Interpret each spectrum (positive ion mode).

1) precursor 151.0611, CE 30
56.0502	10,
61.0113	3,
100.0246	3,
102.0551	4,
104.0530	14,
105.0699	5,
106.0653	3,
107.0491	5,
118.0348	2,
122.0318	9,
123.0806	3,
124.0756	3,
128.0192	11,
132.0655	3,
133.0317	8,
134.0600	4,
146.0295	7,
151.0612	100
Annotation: Ion formula probably C6H7N4O+. The call may need more than this one scan. The spectrum may be mixed. Retention 201 s.

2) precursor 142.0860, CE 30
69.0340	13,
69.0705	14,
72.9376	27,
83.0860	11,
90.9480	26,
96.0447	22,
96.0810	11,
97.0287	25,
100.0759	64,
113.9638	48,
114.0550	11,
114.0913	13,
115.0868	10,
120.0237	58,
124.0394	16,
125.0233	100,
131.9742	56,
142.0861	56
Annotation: Composition C7H12NO2+; not identified further. The spectrum may be mixed. Retention 199 s.

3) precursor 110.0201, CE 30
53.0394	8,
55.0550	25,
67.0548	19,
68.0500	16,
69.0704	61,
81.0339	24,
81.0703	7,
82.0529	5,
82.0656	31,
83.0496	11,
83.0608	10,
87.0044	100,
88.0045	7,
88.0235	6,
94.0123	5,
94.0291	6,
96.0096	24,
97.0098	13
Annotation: Unassigned. The spectrum may be mixed. Retention 199 s.

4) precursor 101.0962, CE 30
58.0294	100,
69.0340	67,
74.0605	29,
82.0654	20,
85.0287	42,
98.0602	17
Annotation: No annotation. The spectrum may be mixed. Retention 200 s.

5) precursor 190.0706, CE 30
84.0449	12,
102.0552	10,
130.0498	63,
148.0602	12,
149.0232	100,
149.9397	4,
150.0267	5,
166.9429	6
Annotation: Ion formula probably C7H12NO5+. The call may need more than this one scan. Some main peaks are unassigned, so the spectrum may be mixed. The spectrum may be mixed. Retention 199 s.

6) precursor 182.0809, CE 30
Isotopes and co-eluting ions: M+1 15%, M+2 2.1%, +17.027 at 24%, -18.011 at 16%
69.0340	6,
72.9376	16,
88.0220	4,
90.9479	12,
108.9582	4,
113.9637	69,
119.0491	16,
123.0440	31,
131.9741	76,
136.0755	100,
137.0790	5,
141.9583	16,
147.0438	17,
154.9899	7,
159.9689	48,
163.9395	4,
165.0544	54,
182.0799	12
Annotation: C9H11NO3, seen as [M+H]+; assigned to Tyrosine, NC(Cc1ccc(O)cc1)C(=O)O. Retention 198 s.

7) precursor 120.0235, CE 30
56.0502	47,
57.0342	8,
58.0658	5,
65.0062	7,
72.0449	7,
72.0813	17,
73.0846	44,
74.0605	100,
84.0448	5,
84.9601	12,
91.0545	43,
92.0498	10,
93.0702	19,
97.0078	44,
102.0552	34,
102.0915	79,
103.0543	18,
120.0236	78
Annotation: By mass alone: 72.0449 C3H6NO+. The spectrum may be mixed. Retention 197 s.

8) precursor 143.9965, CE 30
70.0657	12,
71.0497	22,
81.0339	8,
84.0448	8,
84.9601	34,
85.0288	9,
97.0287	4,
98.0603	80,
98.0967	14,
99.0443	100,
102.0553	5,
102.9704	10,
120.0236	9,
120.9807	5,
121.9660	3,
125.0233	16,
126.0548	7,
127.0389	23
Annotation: By mass alone: 81.0339 C5H5O+. The spectrum may be mixed. Retention 199 s.

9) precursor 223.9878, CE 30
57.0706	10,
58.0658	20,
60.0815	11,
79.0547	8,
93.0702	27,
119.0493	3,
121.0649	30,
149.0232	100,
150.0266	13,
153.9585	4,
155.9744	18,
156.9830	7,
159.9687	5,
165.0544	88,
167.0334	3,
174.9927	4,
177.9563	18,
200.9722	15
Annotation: No annotation. The spectrum may be mixed. Retention 200 s.

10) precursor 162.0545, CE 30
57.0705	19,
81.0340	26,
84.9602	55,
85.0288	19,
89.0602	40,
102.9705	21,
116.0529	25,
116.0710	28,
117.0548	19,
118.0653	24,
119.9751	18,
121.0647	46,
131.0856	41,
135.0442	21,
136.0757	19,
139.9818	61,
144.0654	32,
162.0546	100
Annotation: Ion formula probably C9H8NO2+. Some main peaks are unassigned, so the spectrum may be mixed. The spectrum may be mixed. Retention 199 s.

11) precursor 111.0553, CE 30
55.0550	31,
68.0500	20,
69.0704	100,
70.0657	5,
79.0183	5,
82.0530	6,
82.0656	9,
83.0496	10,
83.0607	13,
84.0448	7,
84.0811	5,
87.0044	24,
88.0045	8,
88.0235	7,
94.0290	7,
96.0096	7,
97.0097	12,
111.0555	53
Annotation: Ion formula probably C5H7N2O+. The call may need more than this one scan. The spectrum may be mixed. Retention 202 s.

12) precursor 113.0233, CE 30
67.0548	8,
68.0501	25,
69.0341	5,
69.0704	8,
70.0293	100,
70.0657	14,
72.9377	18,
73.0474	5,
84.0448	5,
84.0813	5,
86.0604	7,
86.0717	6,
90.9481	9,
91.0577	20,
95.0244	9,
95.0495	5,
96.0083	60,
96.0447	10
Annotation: Unassigned. The spectrum may be mixed. Retention 200 s.

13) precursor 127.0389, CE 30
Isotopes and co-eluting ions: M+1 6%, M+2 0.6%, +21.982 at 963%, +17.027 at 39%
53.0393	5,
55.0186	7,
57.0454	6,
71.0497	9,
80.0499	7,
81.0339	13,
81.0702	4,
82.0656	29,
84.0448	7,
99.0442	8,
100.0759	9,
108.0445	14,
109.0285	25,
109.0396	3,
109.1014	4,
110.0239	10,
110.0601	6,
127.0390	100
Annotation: Composition C6H7O3+; not identified further. Retention 198 s.

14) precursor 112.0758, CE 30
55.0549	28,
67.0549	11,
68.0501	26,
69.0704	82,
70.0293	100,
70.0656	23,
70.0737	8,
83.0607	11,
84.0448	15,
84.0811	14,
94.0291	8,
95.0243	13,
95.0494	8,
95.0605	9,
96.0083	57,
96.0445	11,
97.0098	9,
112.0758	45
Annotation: Ion C6H10NO+, likely [M+H]+ of C6H9NO; structure open. Confidence 0.85. The spectrum may be mixed. Retention 197 s.
Peaks: m/z 55.0549 C4H7+; m/z 67.0549 C5H7+; m/z 68.0501 C4H6N+; m/z 69.0704 C5H9+; m/z 70.0293 C3H4NO+; m/z 70.0656 C4H8N+; m/z 84.0448 C4H6NO+; m/z 84.0811 C5H10N+; m/z 95.0494 C6H7O+; m/z 96.0445 C5H6NO+; m/z 112.0758 C6H10NO+ precursor

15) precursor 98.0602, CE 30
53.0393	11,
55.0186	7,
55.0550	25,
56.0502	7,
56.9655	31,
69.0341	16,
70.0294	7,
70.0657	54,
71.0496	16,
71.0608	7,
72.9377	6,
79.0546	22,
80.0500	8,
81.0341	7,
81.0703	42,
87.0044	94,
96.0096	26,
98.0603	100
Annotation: Ion formula probably C5H8NO+. May be an in-source fragment. The spectrum may be mixed. Retention 200 s.

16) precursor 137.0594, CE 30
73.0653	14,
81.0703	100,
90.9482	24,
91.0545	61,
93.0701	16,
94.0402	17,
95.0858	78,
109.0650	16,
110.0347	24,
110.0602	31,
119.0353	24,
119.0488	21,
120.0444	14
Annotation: Ion C8H9O2+, likely [M+H]+ of C8H8O2; structure open. The spectrum may be mixed. Retention 201 s.

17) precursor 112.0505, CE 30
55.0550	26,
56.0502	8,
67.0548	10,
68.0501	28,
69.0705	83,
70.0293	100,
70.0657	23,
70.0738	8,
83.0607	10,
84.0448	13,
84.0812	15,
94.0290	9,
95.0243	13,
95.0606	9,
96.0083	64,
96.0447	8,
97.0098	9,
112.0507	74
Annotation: Ion C4H6N3O+, likely [M+H]+ of C4H5N3O; structure open. The spectrum may be mixed. Retention 200 s.

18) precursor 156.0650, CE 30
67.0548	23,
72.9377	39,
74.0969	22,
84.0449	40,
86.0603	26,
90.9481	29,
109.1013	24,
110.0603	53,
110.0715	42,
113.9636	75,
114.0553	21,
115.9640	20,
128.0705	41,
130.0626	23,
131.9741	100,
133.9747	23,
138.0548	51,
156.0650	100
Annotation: Ion formula probably C7H10NO3+. This ion alone may not settle the call. The spectrum may be mixed. Retention 200 s.

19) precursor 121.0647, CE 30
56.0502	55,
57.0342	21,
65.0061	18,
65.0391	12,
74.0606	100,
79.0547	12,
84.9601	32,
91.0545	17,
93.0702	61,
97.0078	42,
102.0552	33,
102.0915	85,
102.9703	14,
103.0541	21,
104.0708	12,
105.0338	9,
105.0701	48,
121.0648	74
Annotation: Ion formula probably C8H9O+. The call may need more than this one scan. The spectrum may be mixed. Retention 202 s.

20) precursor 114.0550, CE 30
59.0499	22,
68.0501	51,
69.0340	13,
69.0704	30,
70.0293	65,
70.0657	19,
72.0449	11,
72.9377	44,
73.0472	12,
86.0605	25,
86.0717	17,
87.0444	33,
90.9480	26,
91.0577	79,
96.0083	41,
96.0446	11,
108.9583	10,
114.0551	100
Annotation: Ion C5H8NO2+, likely [M+H]+ of C5H7NO2; structure open. The spectrum may be mixed. Retention 201 s.

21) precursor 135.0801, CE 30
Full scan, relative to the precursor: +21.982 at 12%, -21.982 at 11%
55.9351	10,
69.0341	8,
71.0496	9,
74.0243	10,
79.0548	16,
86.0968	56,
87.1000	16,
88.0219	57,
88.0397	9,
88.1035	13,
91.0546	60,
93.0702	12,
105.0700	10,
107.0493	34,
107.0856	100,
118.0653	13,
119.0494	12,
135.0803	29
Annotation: Mass differences fit CO to 107.0856, C2H4 to 107.0493, CH2O to 105.0700, C2H2O to 93.0702. By mass alone: 107.0856 C8H11+, 107.0493 C7H7O+, 105.0700 C8H9+, 93.0702 C7H9+, 91.0546 C7H7+, 86.0968 C5H12N+, 79.0548 C6H7+, 71.0496 C4H7O+, 69.0341 C4H5O+. Commonly read as 91.0546 (benzyl or tropylium), 86.0968 (leucine or isoleucine immonium), though other structures fit. Retention 197 s.

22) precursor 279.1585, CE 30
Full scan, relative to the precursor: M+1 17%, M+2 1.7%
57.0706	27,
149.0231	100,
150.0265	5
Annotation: Tentatively Dibutyl phthalate, CCCCOC(=O)c1ccccc1C(=O)OCCCC or a related isomer (C16H22O4, [M+H]+). Likely class: Benzene and substituted derivatives. Confidence 0.55. Retention 198 s.
Peaks: m/z 57.0706 C4H9+; m/z 149.0231 C8H5O3+
Structure candidates for C16H22O4 [M+H]+, most likely first: Dibutyl phthalate, CCCCOC(=O)c1ccccc1C(=O)OCCCC: 55%; Diisobutyl phthalate, CC(C)COC(=O)c1ccccc1C(=O)OCC(C)C: 11%; none of these: 34%

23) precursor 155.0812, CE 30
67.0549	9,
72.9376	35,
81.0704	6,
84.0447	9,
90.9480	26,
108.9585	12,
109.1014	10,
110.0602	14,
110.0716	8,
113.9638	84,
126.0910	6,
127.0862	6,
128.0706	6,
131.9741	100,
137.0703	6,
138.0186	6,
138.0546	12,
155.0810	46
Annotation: Ion formula probably C7H11N2O2+. This ion alone may not settle the call. Some main peaks are unassigned, so the spectrum may be mixed. The spectrum may be mixed. Retention 197 s.

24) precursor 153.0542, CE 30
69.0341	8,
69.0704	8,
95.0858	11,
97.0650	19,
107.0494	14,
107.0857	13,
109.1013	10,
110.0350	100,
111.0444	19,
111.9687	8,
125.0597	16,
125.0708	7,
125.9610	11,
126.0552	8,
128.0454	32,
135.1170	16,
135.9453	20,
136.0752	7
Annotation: Ion C8H9O3+, likely [M+H]+ of C8H8O3; structure open. The spectrum may be mixed. Retention 202 s.

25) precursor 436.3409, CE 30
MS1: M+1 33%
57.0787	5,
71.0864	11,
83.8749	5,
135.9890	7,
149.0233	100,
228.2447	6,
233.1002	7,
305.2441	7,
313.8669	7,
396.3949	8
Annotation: Ion formula probably C26H46NO4+. Likely class: Benzene and substituted derivatives. Confidence 0.84. Retention 201 s.
Peaks: m/z 71.0864 C5H11+; m/z 149.0233 C8H5O3+
Structure candidates for C26H42O4 [M+NH4]+, most likely first: Dinonyl phthalate, CCCCCCCCCOC(=O)c1ccccc1C(=O)OCCCCCCCCC: 13%; Octyl decyl phthalate, CCCCCCCCCCOC(=O)c1ccccc1C(=O)OCCCCCCCC: 5%; 2-(16-methylheptadecan-5-yloxycarbonyl)benzoic acid, CCCCC(CCCCCCCCCCC(C)C)OC(=O)c1ccccc1C(=O)O: 5%; 2-(5-ethylhexadecan-6-yloxycarbonyl)benzoic acid, CCCCCCCCCCC(OC(=O)c1ccccc1C(=O)O)C(CC)CCCC: 4%; 2-octadecan-5-yloxycarbonylbenzoic acid, CCCCCCCCCCCCCC(CCCC)OC(=O)c1ccccc1C(=O)O: 4%; none of these: 69%

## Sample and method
Organism: Mus musculus
Acquired on: Thermo Q Exactive Orbitrap
Material: kidney
Strain: C57BL/6
Time: day 21 after surgery
Method: positive mode
Treatment: unilateral ischemia-reperfusion (UIR)
Sample metadata: surgery: UIR
Title: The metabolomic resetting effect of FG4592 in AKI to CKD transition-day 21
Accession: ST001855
